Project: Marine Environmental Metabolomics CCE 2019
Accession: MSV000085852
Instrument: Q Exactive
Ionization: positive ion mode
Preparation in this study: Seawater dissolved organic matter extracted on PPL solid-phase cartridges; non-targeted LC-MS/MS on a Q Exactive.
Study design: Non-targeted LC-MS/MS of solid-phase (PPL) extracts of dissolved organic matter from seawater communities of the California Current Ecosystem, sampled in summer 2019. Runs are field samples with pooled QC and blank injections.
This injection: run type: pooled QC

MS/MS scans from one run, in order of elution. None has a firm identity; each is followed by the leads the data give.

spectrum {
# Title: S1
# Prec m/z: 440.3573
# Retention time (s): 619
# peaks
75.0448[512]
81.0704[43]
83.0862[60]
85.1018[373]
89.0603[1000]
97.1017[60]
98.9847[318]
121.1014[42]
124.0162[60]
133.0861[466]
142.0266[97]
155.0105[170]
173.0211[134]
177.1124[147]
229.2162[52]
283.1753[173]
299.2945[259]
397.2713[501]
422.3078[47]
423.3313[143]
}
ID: Best ion formula, uncertain: C22H50NO7+. Estimated probability 0.68.
Peaks:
  75.0448: C3H7O2+
  81.0704: C6H9+
  83.0862: C6H11+
  85.1018: C6H13+
  89.0603: C4H9O2+
  97.1017: C7H13+
  121.1014: C9H13+
  177.1124: C8H17O4+
  229.2162: C14H29O2+
  283.1753: C12H27O7+
  299.2945: C19H39O2+
Candidates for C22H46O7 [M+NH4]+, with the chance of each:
  CCCCCCCCCCOCCOCCOCCOCCOCCOCCO 43%
  none of these 57%

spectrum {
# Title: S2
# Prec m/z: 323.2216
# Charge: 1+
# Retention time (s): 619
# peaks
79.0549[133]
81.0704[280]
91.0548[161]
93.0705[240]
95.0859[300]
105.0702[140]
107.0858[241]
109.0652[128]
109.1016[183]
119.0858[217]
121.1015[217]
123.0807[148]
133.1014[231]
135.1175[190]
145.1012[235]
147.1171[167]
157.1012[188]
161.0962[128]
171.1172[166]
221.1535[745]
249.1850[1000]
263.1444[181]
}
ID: Ion C19H31O4+, likely [M+H]+ of C19H30O4; structure open. Estimated probability 0.83.
Peaks:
  79.0549: C6H7+
  81.0704: C6H9+
  91.0548: C7H7+
  93.0705: C7H9+
  95.0859: C7H11+
  105.0702: C8H9+
  107.0858: C8H11+
  109.0652: C7H9O+
  109.1016: C8H13+
  119.0858: C9H11+
  121.1015: C9H13+
  123.0807: C8H11O+
  135.1175: C10H15+
  147.1171: C11H15+
  157.1012: C12H13+
  161.0962: C11H13O+
  171.1172: C13H15+
  221.1535: C14H21O2+
  249.1850: C16H25O2+ (C3H6O2 lost)

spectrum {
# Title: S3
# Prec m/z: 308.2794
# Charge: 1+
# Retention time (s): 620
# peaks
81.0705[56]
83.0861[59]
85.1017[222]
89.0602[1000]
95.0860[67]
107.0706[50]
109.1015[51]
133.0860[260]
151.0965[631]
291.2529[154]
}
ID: [M+NH4]+ of C16H34O4; a weak lead is 2-[2-(2-decoxyethoxy)ethoxy]ethanol, CCCCCCCCCCOCCOCCOCCO or something close to it. Likely class: Organooxygen compounds. Estimated probability 0.54.
Peaks:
  81.0705: C6H9+
  83.0861: C6H11+
  85.1017: C6H13+
  95.0860: C7H11+
  107.0706: C4H11O3+
  109.1015: C8H13+
  151.0965: C6H15O4+
Candidates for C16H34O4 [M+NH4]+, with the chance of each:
  2-[2-(2-decoxyethoxy)ethoxy]ethanol, CCCCCCCCCCOCCOCCOCCO 54%
  2-[2-[2-(8-methylnonoxy)ethoxy]ethoxy]ethanol, CC(C)CCCCCCCOCCOCCOCCO 11%
  none of these 35%

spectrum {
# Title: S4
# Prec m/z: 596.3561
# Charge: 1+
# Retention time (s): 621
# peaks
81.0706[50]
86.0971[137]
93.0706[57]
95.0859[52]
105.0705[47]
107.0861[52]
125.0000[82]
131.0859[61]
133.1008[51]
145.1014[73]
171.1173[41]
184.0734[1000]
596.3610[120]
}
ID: A weak lead: PC 20:1;O2, C28H54NO10P, [M+H]+. Estimated probability 0.58.
Peaks:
  81.0706: C6H9+
  86.0971: C5H12N+
  93.0706: C7H9+
  95.0859: C7H11+
  105.0705: C8H9+
  107.0861: C8H11+
  125.0000: C2H6O4P+
  131.0859: C10H11+
  171.1173: C13H15+
  184.0734: C5H15NO4P+
  596.3610: C28H55NO10P+ precursor

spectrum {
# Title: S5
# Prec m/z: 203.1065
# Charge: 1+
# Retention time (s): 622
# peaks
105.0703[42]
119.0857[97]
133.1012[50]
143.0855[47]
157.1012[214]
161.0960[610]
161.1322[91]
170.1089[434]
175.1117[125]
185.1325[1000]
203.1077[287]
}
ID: The ion is C13H15O2+.

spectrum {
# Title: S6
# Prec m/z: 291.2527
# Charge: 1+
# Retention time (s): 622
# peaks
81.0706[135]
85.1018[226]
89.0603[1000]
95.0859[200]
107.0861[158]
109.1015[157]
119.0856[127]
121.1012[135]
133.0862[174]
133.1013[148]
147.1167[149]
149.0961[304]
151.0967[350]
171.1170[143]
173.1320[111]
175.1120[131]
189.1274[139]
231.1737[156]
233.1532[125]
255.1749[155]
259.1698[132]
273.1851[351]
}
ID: [M+H]+ of C16H34O4; a weak lead is 2-[2-(2-decoxyethoxy)ethoxy]ethanol, CCCCCCCCCCOCCOCCOCCO or something close to it. Estimated probability 0.51.
Peaks:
  81.0706: C6H9+
  85.1018: C6H13+
  95.0859: C7H11+
  107.0861: C8H11+
  109.1015: C8H13+
  119.0856: C9H11+
  121.1012: C9H13+
  147.1167: C11H15+
  151.0967: C6H15O4+
Candidates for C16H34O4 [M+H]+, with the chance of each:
  2-[2-(2-decoxyethoxy)ethoxy]ethanol, CCCCCCCCCCOCCOCCOCCO 41%
  none of these 59%

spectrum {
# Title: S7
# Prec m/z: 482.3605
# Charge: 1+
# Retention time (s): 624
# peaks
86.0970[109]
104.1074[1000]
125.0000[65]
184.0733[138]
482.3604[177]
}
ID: Likely the lipid LPC O-16:0 (C24H52NO6P, [M+H]+). Estimated probability 0.84.
Peaks:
  86.0970: C5H12N+
  104.1074: C5H14NO+
  125.0000: C2H6O4P+
  184.0733: C5H15NO4P+
  482.3604: C24H53NO6P+ precursor

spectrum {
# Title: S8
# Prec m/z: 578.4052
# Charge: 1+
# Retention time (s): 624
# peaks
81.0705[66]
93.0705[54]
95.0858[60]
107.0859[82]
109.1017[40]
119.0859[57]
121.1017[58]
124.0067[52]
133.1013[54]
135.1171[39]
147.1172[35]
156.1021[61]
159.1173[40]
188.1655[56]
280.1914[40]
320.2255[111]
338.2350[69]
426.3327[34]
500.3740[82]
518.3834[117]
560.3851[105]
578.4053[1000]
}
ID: Best ion formula, uncertain: C33H56NO7+. Estimated probability 0.89.
Peaks:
  81.0705: C6H9+
  93.0705: C7H9+
  95.0858: C7H11+
  107.0859: C8H11+
  109.1017: C8H13+
  119.0859: C9H11+
  121.1017: C9H13+
  135.1171: C10H15+
  147.1172: C11H15+
  156.1021: C8H14NO2+
  159.1173: C12H15+
  188.1655: C10H22NO2+
  280.1914: C16H26NO3+
  500.3740: C31H50NO4+ (C2H6O3 lost)
  578.4053: C33H56NO7+ precursor

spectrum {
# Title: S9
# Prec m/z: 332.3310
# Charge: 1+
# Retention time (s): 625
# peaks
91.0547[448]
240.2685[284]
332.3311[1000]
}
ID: [M]+ of C23H42N; a weak lead is Benzyl-dimethyl-tetradecylammonium, CCCCCCCCCCCCCC[N+](C)(C)Cc1ccccc1 or something close to it. Likely class: Benzene and substituted derivatives. Estimated probability 0.61.
Peaks:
  91.0547: C7H7+
  240.2685: C16H34N+ (C7H8 lost)
  332.3311: C23H42N+ precursor
Candidates, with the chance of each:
  Benzyl-dimethyl-tetradecylammonium, CCCCCCCCCCCCCC[N+](C)(C)Cc1ccccc1 as [M]+ 61%
  Piptamine(antibiotic), CCCCCCCCCCCCCCCN(C)Cc1ccccc1 as [M+H]+ 3%
  none of these 36%

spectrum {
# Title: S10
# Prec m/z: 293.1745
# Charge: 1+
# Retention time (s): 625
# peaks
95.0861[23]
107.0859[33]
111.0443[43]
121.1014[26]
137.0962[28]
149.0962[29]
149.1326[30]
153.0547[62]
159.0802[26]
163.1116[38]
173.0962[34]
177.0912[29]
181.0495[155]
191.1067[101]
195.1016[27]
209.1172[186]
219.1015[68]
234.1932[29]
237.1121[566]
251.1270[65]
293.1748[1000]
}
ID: Ion C17H25O4+, likely [M+H]+ of C17H24O4; structure open. Estimated probability 0.79.
Peaks:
  95.0861: C7H11+
  107.0859: C8H11+
  111.0443: C6H7O2+
  121.1014: C9H13+
  137.0962: C9H13O+
  149.0962: C10H13O+
  149.1326: C11H17+
  153.0547: C8H9O3+
  159.0802: C11H11O+
  163.1116: C11H15O+
  173.0962: C12H13O+
  177.0912: C11H13O2+
  181.0495: C9H9O4+
  191.1067: C12H15O2+
  195.1016: C11H15O3+ (C6H10O lost)
  209.1172: C12H17O3+ (C5H8O lost)
  219.1015: C13H15O3+ (C4H10O lost)
  237.1121: C13H17O4+ (C4H8 lost)
  293.1748: C17H25O4+ precursor

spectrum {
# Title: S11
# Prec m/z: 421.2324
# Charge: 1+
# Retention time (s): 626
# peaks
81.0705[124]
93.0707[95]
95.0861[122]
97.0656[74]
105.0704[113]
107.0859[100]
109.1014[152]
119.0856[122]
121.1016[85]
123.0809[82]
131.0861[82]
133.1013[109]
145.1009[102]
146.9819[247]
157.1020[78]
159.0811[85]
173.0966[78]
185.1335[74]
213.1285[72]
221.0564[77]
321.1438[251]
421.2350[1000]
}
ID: [M+Na]+ of C18H39O7P, probably Tri(butoxyethyl)phosphate, CCCCOCCOP(=O)(OCCOCCCC)OCCOCCCC. Likely class: Organic phosphoric acids and derivatives. A better scan would help confirm this. Estimated probability 0.72.
Peaks:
  81.0705: C6H9+
  93.0707: C7H9+
  95.0861: C7H11+
  97.0656: C6H9O+
  105.0704: C8H9+
  107.0859: C8H11+
  109.1014: C8H13+
  119.0856: C9H11+
  121.1016: C9H13+
  123.0809: C8H11O+
  131.0861: C10H11+
  146.9819: C2H5NaO4P+
  157.1020: C12H13+
  159.0811: C11H11O+
  173.0966: C12H13O+
  185.1335: C14H17+
  213.1285: C15H17O+
  221.0564: C6H15NaO5P+
  321.1438: C12H27NaO6P+
  421.2350: C18H39NaO7P+ precursor
Candidates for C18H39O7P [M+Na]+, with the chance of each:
  Tri(butoxyethyl)phosphate, CCCCOCCOP(=O)(OCCOCCCC)OCCOCCCC 72%
  tris[2-(2-methylpropoxy)ethyl] phosphate, CC(C)COCCOP(=O)(OCCOCC(C)C)OCCOCC(C)C 6%
  none of these 22%

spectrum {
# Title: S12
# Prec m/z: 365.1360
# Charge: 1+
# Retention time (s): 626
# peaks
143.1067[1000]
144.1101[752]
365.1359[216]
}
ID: Ion C20H22NaO5+, likely [M+Na]+ of C20H22O5; structure open. A better scan would help confirm this. Estimated probability 0.84.
Peaks:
  143.1067: C8H15O2+
  365.1359: C20H22NaO5+ precursor

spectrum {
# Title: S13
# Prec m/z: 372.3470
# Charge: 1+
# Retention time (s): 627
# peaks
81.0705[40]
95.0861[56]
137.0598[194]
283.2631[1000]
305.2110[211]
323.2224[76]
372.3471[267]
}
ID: The ion is C22H46NO3+.

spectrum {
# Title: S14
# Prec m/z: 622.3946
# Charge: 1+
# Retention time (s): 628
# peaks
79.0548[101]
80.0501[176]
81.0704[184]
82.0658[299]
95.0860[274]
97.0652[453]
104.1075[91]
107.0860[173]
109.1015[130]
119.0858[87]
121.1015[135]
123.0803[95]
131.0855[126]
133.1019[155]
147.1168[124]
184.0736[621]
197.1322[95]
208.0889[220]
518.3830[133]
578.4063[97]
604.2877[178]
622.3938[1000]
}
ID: Formula candidates: C34H56NO9+ 0.70. Under C34H56NO9+: peaks explained: 578.4063 C33H56NO7+, 197.1322 C15H17+, 147.1168 C11H15+, 131.0855 C10H11+, 123.0803 C8H11O+, 121.1015 C9H13+, 119.0858 C9H11+, 109.1015 C8H13+, 107.0860 C8H11+, 97.0652 C6H9O+, 95.0860 C7H11+, 81.0704 C6H9+, 79.0548 C6H7+. Neutral losses: CO2 to 578.4063.

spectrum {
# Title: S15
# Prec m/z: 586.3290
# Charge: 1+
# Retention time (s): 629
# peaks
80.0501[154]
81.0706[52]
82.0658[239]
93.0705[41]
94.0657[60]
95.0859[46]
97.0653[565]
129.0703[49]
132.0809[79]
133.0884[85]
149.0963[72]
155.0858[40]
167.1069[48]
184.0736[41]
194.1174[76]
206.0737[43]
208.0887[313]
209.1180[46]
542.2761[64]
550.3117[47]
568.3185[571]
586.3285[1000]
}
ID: Formula candidates: C35H44N3O5+ 0.12. Fragments with one fitting formula: 155.0858 C12H11+, 149.0963 C10H13O+, 132.0809 C9H10N+, 129.0703 C10H9+, 97.0653 C6H9O+, 95.0859 C7H11+, 94.0657 C6H8N+, 93.0705 C7H9+, 82.0658 C5H8N+, 81.0706 C6H9+, 80.0501 C5H6N+.

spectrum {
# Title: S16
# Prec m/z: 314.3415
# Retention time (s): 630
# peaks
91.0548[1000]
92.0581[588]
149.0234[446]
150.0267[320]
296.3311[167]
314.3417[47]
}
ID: Best ion formula, uncertain: C20H44NO+. Much of the strong signal is not assigned to this ion.

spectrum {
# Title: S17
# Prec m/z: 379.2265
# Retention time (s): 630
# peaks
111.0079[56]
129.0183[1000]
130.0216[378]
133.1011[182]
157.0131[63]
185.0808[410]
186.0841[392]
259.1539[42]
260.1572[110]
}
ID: The ion is C25H31O3+. A better scan would help confirm this. Much of the strong signal is not assigned to this ion.

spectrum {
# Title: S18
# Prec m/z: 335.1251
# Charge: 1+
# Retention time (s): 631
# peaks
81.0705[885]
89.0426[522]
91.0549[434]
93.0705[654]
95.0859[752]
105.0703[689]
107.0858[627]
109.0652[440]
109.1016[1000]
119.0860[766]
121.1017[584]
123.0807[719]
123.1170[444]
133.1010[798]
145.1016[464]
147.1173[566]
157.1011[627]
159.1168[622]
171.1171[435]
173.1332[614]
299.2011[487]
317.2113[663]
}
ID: [M+Na]+ of C19H20O4; probably Benzyl butyl phthalate, CCCCOC(=O)c1ccccc1C(=O)OCc1ccccc1 or a near isomer. Another ion of the same compound would help confirm this. Estimated probability 0.87.
Peaks:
  81.0705: C6H9+
  91.0549: C7H7+
  93.0705: C7H9+
  95.0859: C7H11+
  105.0703: C8H9+
  107.0858: C8H11+
  109.0652: C7H9O+
  109.1016: C8H13+
  119.0860: C9H11+
  121.1017: C9H13+
  123.0807: C8H11O+
  123.1170: C9H15+
  147.1173: C11H15+
  157.1011: C12H13+
  159.1168: C12H15+
  171.1171: C13H15+
  173.1332: C13H17+

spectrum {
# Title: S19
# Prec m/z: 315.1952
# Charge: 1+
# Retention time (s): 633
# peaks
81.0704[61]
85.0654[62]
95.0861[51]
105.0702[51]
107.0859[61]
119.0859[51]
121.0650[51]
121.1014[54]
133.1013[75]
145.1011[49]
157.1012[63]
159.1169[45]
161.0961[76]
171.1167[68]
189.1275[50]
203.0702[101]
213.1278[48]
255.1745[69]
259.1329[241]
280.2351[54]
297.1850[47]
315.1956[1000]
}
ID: Ion C20H27O3+, likely [M+H]+ of C20H26O3; structure open. Estimated probability 0.82.
Peaks:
  81.0704: C6H9+
  85.0654: C5H9O+
  95.0861: C7H11+
  105.0702: C8H9+
  107.0859: C8H11+
  119.0859: C9H11+
  121.0650: C8H9O+
  121.1014: C9H13+
  157.1012: C12H13+
  159.1169: C12H15+
  161.0961: C11H13O+
  171.1167: C13H15+
  189.1275: C13H17O+
  203.0702: C12H11O3+
  213.1278: C15H17O+
  255.1745: C18H23O+ (C2H4O2 lost)
  259.1329: C16H19O3+ (C4H8 lost)
  297.1850: C20H25O2+ (H2O lost)
  315.1956: C20H27O3+ precursor

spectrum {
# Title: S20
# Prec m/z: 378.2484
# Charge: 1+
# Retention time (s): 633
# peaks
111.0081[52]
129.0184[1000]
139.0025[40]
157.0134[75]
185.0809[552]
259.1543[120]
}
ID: Tentatively Tributyl citrate, CCCCOC(=O)CC(O)(CC(=O)OCCCC)C(=O)OCCCC (C18H32O7, [M+NH4]+). Likely class: Carboxylic acids and derivatives. Estimated probability 0.59.
Peaks:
  111.0081: C5H3O3+
  129.0184: C5H5O4+
  157.0134: C6H5O5+
  185.0809: C9H13O4+
  259.1543: C13H23O5+
Candidates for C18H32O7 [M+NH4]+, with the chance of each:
  Tributyl citrate, CCCCOC(=O)CC(O)(CC(=O)OCCCC)C(=O)OCCCC 59%
  tris(2-methylpropyl) 2-hydroxypropane-1,2,3-tricarboxylate, CC(C)COC(=O)CC(O)(CC(=O)OCC(C)C)C(=O)OCC(C)C 10%
  CCCCOC(=O)CC(O)(CC(=O)OCC(C)C)C(=O)OCC(C)C 4%
  none of these 27%

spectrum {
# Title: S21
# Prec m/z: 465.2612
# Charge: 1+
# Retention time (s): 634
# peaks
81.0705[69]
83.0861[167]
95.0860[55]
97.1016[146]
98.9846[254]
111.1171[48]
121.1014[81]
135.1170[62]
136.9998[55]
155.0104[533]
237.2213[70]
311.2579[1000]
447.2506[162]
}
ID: Best ion formula, uncertain: C22H42O8P+.

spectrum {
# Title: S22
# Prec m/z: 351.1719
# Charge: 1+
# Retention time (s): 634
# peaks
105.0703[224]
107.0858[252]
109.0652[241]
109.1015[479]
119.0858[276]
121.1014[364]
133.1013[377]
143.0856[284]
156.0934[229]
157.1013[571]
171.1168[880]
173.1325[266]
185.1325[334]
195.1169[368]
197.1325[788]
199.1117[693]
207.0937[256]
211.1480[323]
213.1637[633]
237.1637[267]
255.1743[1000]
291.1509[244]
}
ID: Neutral losses: C2H4O2 to 291.1509. Fragments with one fitting formula: 173.1325 C13H17+, 171.1168 C13H15+, 157.1013 C12H13+, 143.0856 C11H11+, 121.1014 C9H13+, 119.0858 C9H11+, 109.1015 C8H13+, 109.0652 C7H9O+, 107.0858 C8H11+, 105.0703 C8H9+.
